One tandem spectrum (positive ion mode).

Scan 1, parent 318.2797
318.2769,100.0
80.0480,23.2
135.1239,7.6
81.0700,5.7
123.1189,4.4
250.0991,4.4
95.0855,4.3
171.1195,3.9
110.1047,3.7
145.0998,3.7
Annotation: Ion formula probably C21H36NO+. tR 3.7 min.

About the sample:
Sample origin: Homo sapiens
Mass spectrometer: maXis
Material: feces
Clinical group: healthy
Extract: methanol-water (1:1)
Method: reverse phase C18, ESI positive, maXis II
Title: twin study
